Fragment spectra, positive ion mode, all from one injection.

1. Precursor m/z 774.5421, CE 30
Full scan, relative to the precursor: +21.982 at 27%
67.0548 24 C5H7+
74.0969 92 C4H12N+
79.0548 23 C6H7+
81.0703 28 C6H9+
91.0545 21 C7H7+
93.0702 22 C7H9+
95.0858 25 C7H11+
105.0700 13 C8H9+
107.0858 18 C8H11+
117.0699 15 C9H9+
131.0856 22 C10H11+
133.1010 18 C10H13+
159.1168 17 C12H15+
184.0728 41 C5H15NO4P+
197.1184 13 C11H17O3+
292.2993 20
302.7923 100
385.2732 79 C18H42O6P+
390.2763 25 C24H38O4+•
655.1606 13
715.9978 27
737.8186 17
Call: Ion formula probably C45H77NO7P+. Class: Glycerophospholipids. RT = 11.7 min

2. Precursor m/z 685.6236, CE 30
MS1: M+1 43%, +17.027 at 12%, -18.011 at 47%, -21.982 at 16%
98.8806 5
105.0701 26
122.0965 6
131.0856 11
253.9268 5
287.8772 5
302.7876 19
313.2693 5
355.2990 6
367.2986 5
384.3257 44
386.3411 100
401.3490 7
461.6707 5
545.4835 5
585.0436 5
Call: Ion formula probably C44H81N2O3+. RT = 11.7 min

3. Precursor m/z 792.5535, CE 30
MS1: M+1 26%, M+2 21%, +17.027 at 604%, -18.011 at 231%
67.0547 27 C5H7+
69.0704 15 C5H9+
81.0704 40 C6H9+
83.0860 20 C6H11+
93.0703 18 C7H9+
95.0859 45 C7H11+
97.1016 13 C7H13+
109.1014 27 C8H13+
117.0697 14 C9H9+
119.0856 19 C9H11+
121.1011 29 C9H13+
123.1168 15 C9H15+
130.1590 20 C8H20N+
135.1166 26 C10H15+
162.9556 14
184.0732 100 C5H15NO4P+
302.7959 91
603.5334 35
651.5339 25
658.0729 14
717.6626 29
717.7285 19
Call: Ion formula probably C45H79NO8P+. RT = 11.7 min

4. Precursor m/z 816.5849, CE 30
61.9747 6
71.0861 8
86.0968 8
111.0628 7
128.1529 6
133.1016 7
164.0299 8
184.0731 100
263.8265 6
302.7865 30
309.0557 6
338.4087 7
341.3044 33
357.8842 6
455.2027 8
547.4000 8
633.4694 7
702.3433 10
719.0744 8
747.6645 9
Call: No annotation. RT = 11.7 min

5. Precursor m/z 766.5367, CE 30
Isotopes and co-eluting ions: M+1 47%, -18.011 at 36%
67.0548 22 C5H7+
69.0704 23 C5H9+
79.0546 13 C6H7+
81.0704 42 C6H9+
83.0860 26 C6H11+
91.0546 22 C7H7+
93.0703 23 C7H9+
95.0859 38 C7H11+
97.1015 17 C7H13+
105.0702 19 C8H9+
107.0856 11 C8H11+
109.1013 25 C8H13+
119.0856 20 C9H11+
121.1013 22 C9H13+
133.1010 21 C10H13+
135.1168 21 C10H15+
184.0730 14 C5H15NO4P+
203.1790 20 C15H23+
265.2520 11
330.2779 11
339.2889 100
625.5178 27
Call: The ion is C43H77NO8P+. Class: Glycerophospholipids. RT = 11.8 min

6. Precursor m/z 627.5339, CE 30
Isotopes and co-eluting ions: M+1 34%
55.0549 20 C4H7+
57.0705 87 C4H9+
67.0548 48 C5H7+
69.0705 36 C5H9+
71.0861 81 C5H11+
79.0548 28 C6H7+
81.0703 73 C6H9+
83.0860 32 C6H11+
85.1016 57 C6H13+
91.0546 55 C7H7+
93.0702 34 C7H9+
95.0858 100 C7H11+
97.1016 38 C7H13+
105.0701 34 C8H9+
107.0858 17 C8H11+
109.1014 50 C8H13+
119.0856 49 C9H11+
121.1013 24 C9H13+
123.1169 25 C9H15+
133.1012 33 C10H13+
203.1794 25 C15H23+
341.3044 88
Call: Ion formula probably C41H71O4+. RT = 11.8 min

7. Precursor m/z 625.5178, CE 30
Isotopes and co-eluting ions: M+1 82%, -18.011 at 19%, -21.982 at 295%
55.0549 19 C4H7+
67.0548 55 C5H7+
69.0704 41 C5H9+
79.0547 30 C6H7+
81.0703 100 C6H9+
83.0860 52 C6H11+
91.0546 53 C7H7+
93.0702 59 C7H9+
95.0857 85 C7H11+
97.0652 21 C6H9O+
97.1014 34 C7H13+
105.0701 22 C8H9+
107.0857 42 C8H11+
109.1013 52 C8H13+
119.0855 36 C9H11+
121.1013 34 C9H13+
133.1010 36 C10H13+
135.1167 32 C10H15+
147.1163 25 C11H15+
302.7812 25
302.8012 28
339.2883 67
Call: Likely formula C41H70O5 ([M+H-H2O]+, ion C41H69O4+). Class: Glycerolipids. RT = 11.8 min

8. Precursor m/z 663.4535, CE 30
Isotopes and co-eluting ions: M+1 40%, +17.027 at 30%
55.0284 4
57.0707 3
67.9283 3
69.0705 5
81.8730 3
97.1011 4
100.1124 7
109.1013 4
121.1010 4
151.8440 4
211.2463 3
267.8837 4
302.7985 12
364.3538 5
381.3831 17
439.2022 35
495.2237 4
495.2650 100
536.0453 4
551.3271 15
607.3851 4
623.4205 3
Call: The ion is C42H64O4P+. A better scan would help confirm this. RT = 11.8 min

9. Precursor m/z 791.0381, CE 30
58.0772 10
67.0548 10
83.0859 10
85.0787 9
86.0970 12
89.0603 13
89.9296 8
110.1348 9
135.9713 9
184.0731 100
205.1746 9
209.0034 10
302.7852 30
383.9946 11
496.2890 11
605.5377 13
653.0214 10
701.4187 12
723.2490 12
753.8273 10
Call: No annotation. RT = 11.8 min

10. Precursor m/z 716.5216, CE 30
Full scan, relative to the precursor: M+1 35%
57.0706 23 C4H9+
67.0548 22 C5H7+
69.0703 17 C5H9+
71.0860 29 C5H11+
81.0704 45 C6H9+
83.0859 28 C6H11+
85.1015 20 C6H13+
93.0701 11 C7H9+
95.0858 49 C7H11+
97.1013 19 C7H13+
107.0858 13 C8H11+
109.1014 41 C8H13+
121.1010 16 C9H13+
123.1168 21 C9H15+
135.1166 12 C10H15+
137.1323 11 C10H17+
146.9817 14
184.0730 77 C5H15NO4P+
239.2368 16 C16H31O+
302.7941 43
313.2734 48
575.5018 100
Call: The ion is C39H75NO8P+. Class: Glycerophospholipids. RT = 11.8 min

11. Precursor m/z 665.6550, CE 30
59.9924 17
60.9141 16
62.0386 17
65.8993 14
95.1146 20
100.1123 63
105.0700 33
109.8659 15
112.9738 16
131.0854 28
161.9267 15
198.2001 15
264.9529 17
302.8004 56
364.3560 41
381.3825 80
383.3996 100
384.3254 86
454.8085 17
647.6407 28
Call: Ion formula probably C42H85N2O3+. The call may need more than this one scan. The spectrum may be mixed. RT = 11.8 min

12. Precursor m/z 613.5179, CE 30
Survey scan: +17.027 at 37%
57.0704 29 C4H9+
67.0547 41 C5H7+
69.0705 28 C5H9+
71.0860 28 C5H11+
81.0703 50 C6H9+
83.0860 28 C6H11+
91.0545 21 C7H7+
93.0702 26 C7H9+
95.0857 51 C7H11+
97.1014 21 C7H13+
107.0857 26 C8H11+
109.1013 26 C8H13+
119.0856 19 C9H11+
121.1013 27 C9H13+
126.8326 15
135.1168 21 C10H15+
287.9872 15
294.7394 16
302.7864 100
327.2884 33
339.2884 34
387.8542 15
Call: Ion formula probably C40H69O4+. RT = 11.8 min

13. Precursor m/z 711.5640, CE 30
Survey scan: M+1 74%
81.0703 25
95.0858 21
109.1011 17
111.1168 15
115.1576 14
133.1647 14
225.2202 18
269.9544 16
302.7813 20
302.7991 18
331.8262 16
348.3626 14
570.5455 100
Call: Unknown. RT = 11.8 min

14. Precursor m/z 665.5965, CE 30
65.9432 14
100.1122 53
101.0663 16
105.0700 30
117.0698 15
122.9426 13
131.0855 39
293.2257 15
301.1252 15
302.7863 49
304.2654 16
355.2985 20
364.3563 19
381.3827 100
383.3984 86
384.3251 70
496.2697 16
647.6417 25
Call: Unassigned. The spectrum may be mixed. RT = 11.8 min

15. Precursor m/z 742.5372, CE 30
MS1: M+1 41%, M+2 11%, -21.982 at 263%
67.0548 25 C5H7+
69.0705 20 C5H9+
81.0703 55 C6H9+
83.0860 28 C6H11+
93.0702 14 C7H9+
95.0858 58 C7H11+
97.1014 21 C7H13+
107.0857 12 C8H11+
109.1014 29 C8H13+
111.1169 13 C8H15+
121.1012 26 C9H13+
123.1169 20 C9H15+
135.1168 22 C10H15+
137.1324 10 C10H17+
146.9816 12 C2H5NaO4P+
149.1323 12 C11H17+
163.1480 12 C12H19+
263.2363 10
265.2523 13 C18H33O+
302.7853 14
339.2885 25 C19H40NaO3+
601.5178 100 C37H70NaO4+
Call: Ion formula probably C39H78NNaO8P+. This ion alone may not settle the call. RT = 11.9 min

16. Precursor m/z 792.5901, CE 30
67.0548 4 C5H7+
69.0703 5 C5H9+
81.0704 5 C6H9+
83.0859 4
86.0968 7 C5H12N+
91.0546 3
93.0702 3
95.0857 8 C7H11+
105.0699 3
109.1013 3
121.1010 2
162.9552 4
184.0731 100 C5H15NO4P+
236.1911 3
302.7924 11
313.7609 3
367.3197 3
423.7844 3
477.9950 3
486.4767 3
651.5333 4
653.1038 2
Call: Probably PC O-38:6, C46H82NO7P, as [M+H]+. The spectrum may be mixed. RT = 11.9 min

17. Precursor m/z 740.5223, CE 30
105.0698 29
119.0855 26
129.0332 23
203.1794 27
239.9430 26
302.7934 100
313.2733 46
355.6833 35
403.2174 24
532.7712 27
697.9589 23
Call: Ion formula probably C41H75NO8P+. Much of the strong signal is not assigned to this ion. The spectrum may be mixed. RT = 11.9 min

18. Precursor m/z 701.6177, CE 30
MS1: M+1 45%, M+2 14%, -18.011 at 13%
51.9085 2
105.0701 11 C8H9+
117.0698 4 C9H9+
122.0965 4
131.0852 6 C10H11+
170.9190 3
185.0536 2
223.2504 2
239.2849 3
302.7877 11
355.2987 12
367.2988 6
384.3252 100
401.3517 23
478.4704 3
659.9766 2
Call: Ion formula probably C44H81N2O4+. RT = 11.9 min.
Ranked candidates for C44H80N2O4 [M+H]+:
  CCCCCCC(O)CCCCCCCCCCC(=O)NCc1cccc(CNC(=O)CCCCCCCCCCC(O)CCCCCC)c1, p=0.50
  not listed, p=0.50

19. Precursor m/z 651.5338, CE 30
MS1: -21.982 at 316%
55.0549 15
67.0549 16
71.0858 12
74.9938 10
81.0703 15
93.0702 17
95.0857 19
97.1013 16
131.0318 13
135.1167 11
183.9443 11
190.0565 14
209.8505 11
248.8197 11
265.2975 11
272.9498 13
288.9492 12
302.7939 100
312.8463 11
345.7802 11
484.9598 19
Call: Ion formula probably C43H71O4+. A better scan would help confirm this. Much of the strong signal is not assigned to this ion. RT = 11.9 min

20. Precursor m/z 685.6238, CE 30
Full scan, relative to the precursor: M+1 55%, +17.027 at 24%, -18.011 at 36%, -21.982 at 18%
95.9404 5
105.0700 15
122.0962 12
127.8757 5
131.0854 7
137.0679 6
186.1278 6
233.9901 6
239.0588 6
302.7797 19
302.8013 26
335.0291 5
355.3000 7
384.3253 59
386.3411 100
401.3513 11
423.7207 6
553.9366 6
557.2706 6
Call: Ranked ion formulas (unconfirmed): C42H86O4P+ 0.27. RT = 11.9 min

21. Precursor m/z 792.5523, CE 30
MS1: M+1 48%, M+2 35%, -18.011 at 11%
67.0548 8 C5H7+
69.0704 7 C5H9+
79.0547 5 C6H7+
81.0704 11 C6H9+
83.0860 7 C6H11+
86.0968 5 C5H12N+
91.0546 8 C7H7+
93.0702 7 C7H9+
95.0858 10 C7H11+
97.1015 7 C7H13+
105.0701 5 C8H9+
107.0857 6 C8H11+
109.1014 6 C8H13+
119.0857 6 C9H11+
121.1013 5 C9H13+
133.1011 5 C10H13+
184.0731 100 C5H15NO4P+
302.7805 9
302.8024 8
367.3200 14
651.5336 7
717.6556 5
Call: Ion formula probably C45H79NO8P+. Class: Glycerophospholipids. RT = 11.9 min

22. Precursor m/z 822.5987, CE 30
86.0967 6 C5H12N+
130.8902 2
162.9552 5
184.0730 100 C5H15NO4P+
232.8528 2
302.7979 9
315.3508 2
702.1023 3
Call: Ion formula probably C47H85NO8P+. Class: Glycerophospholipids. RT = 11.9 min

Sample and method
MS platform: Thermo Q Exactive HF-X Orbitrap
Study design: Hep3B liver cells expressing wild type or I148M mutant PNPLA3 were grown with or without oleic acid to study effects on the cellular lipidome. The design crosses genotype with oleic acid supplementation, with three biological replicates and technical injections each.
Method: data-dependent MS2, positive mode
Run type: pooled QC
Sample metadata: material: Hep3B Cells; chromatography: Reversed phase; Thermo Accucore C30 (150 x 2.1mm,2.6um)
Project: Hep3B PNPLA3 wild type and PNPLA3(I148M) lipidomics
